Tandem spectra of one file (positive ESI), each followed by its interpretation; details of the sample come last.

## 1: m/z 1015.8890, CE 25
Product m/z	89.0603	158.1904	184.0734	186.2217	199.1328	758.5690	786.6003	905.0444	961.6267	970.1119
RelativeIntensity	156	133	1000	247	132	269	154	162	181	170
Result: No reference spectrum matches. Formula: undetermined. Small ions: 89.0603 C4H9O2+.

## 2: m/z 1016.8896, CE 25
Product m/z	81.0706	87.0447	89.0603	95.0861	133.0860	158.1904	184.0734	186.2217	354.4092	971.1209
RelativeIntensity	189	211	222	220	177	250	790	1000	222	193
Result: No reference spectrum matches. Formula: undetermined. Small ions: 95.0861 C7H11+, 89.0603 C4H9O2+, 87.0447 C4H7O2+, 81.0706 C6H9+.

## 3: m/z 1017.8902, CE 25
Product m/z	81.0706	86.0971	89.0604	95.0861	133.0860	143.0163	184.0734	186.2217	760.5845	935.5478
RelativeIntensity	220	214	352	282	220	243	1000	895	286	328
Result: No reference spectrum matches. Formula: undetermined. Small ions: 95.0861 C7H11+, 89.0604 C4H9O2+, 86.0971 C5H12N+, 81.0706 C6H9+.

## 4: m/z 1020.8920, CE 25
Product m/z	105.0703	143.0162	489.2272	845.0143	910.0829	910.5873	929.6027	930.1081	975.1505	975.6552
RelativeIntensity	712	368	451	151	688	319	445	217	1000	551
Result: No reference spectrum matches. Formula: undetermined. Small ions: 105.0703 C8H9+.

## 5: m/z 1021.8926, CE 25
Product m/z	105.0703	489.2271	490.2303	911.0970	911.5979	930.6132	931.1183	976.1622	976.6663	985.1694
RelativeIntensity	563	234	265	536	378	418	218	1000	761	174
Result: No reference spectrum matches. Formula: undetermined. Small ions: 105.0703 C8H9+.

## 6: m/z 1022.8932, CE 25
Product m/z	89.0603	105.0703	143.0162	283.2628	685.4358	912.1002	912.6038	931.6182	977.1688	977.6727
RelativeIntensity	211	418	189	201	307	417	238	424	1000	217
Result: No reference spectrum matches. Formula: undetermined. Small ions: 105.0703 C8H9+, 89.0603 C4H9O2+.

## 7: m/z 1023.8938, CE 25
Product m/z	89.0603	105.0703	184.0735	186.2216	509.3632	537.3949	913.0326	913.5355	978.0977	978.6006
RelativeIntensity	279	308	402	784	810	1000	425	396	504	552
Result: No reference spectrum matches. Formula: undetermined. Small ions: 105.0703 C8H9+, 89.0603 C4H9O2+.

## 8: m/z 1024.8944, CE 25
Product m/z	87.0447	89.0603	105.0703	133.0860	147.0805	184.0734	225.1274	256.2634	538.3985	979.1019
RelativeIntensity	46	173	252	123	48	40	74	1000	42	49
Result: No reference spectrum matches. Formula: undetermined. Small ions: 105.0703 C8H9+, 89.0603 C4H9O2+.

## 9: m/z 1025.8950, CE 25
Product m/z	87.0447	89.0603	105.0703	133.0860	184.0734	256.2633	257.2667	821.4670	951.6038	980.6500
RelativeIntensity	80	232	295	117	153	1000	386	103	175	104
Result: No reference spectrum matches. Formula: undetermined. Small ions: 105.0703 C8H9+, 89.0603 C4H9O2+, 87.0447 C4H7O2+.

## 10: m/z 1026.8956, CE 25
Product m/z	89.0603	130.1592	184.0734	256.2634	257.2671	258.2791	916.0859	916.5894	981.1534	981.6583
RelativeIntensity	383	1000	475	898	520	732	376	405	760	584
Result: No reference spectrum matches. Formula: undetermined. Small ions: 89.0603 C4H9O2+.

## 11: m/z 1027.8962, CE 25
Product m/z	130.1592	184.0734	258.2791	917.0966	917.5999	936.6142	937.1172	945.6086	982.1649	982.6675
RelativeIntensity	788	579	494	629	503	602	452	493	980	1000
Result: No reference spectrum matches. Formula: undetermined.

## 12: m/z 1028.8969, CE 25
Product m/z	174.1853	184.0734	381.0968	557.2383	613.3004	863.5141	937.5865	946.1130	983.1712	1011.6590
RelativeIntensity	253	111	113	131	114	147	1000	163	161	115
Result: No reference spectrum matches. Formula: undetermined.

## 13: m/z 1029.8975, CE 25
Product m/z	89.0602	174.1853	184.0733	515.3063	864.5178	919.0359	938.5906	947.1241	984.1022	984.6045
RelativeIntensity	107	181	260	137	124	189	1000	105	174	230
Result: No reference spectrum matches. Formula: undetermined. Small ions: 89.0602 C4H9O2+.

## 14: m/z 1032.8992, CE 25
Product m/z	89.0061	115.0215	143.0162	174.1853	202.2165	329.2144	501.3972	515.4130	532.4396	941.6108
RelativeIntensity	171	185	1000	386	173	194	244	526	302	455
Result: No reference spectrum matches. Formula: undetermined.

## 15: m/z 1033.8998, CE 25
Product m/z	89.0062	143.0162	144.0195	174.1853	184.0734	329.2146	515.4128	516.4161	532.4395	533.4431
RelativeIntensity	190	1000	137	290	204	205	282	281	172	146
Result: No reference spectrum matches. Formula: undetermined.

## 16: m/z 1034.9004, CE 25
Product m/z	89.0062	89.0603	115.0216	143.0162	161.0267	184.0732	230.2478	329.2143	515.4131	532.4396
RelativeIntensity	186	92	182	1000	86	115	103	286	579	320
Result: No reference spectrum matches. Formula: undetermined. Small ions: 89.0603 C4H9O2+.

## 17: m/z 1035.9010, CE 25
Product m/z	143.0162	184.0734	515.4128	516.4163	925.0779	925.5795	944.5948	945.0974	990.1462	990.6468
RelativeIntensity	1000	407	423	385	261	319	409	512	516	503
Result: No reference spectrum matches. Formula: undetermined.

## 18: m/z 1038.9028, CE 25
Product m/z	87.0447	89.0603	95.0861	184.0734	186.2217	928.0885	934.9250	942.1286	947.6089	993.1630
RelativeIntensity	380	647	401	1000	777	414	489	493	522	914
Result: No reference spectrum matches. Formula: undetermined. Small ions: 95.0861 C7H11+, 89.0603 C4H9O2+, 87.0447 C4H7O2+.

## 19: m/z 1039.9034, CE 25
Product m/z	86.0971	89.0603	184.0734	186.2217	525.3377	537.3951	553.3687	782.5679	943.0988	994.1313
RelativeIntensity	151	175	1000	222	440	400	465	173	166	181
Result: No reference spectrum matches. Formula: undetermined. Small ions: 89.0603 C4H9O2+, 86.0971 C5H12N+.

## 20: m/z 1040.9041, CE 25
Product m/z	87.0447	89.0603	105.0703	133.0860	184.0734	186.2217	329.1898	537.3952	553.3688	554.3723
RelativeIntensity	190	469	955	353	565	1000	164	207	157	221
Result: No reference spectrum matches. Formula: undetermined. Small ions: 105.0703 C8H9+, 89.0603 C4H9O2+, 87.0447 C4H7O2+.

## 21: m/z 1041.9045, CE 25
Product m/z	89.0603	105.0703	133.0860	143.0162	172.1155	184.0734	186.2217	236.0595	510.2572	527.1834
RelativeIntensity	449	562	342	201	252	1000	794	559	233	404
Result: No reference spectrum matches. Formula: undetermined. Small ions: 105.0703 C8H9+, 89.0603 C4H9O2+.

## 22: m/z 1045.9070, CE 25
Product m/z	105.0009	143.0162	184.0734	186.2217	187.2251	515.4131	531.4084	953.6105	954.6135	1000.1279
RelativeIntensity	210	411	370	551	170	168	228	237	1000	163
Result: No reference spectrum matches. Formula: undetermined.

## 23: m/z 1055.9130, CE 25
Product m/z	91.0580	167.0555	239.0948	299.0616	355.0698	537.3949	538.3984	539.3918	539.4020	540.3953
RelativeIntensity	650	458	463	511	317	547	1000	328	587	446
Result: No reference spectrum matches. Formula: undetermined.

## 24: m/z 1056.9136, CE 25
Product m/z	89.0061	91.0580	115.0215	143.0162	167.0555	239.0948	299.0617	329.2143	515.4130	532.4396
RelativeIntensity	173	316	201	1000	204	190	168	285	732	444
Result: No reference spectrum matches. Formula: undetermined.

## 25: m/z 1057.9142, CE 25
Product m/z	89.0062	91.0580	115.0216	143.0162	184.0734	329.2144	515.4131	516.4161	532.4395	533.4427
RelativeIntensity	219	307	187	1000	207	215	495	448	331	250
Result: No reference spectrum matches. Formula: undetermined.

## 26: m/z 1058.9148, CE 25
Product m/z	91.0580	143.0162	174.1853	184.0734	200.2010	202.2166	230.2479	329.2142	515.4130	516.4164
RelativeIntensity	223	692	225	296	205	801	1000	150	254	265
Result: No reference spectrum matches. Formula: undetermined.

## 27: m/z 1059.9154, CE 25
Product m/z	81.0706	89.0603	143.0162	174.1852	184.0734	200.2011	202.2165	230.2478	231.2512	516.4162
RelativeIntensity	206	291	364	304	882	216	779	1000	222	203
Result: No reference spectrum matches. Formula: undetermined. Small ions: 89.0603 C4H9O2+, 81.0706 C6H9+.

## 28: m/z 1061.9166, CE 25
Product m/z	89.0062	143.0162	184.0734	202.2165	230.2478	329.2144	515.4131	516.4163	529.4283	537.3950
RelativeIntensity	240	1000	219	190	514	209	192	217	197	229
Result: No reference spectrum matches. Formula: undetermined.

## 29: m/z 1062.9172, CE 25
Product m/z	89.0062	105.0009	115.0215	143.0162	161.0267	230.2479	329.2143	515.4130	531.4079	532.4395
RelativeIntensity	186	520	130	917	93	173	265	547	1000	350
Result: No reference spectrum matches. Formula: undetermined.

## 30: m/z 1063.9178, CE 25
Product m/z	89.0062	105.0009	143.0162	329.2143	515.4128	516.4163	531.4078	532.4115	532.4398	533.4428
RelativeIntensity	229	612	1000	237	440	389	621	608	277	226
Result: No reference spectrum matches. Formula: undetermined.

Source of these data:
Organism or sample type: Mus musculus
MS platform: Thermo Q Exactive Plus Orbitrap
Material: liver
Dose: 100 mg/kg body weight weekly
Treatment: 50 nm polystyrene nanoplastic
Time: 12 weeks
Run details: chromatography: None (Direct infusion); condition: 50 nm
Dataset: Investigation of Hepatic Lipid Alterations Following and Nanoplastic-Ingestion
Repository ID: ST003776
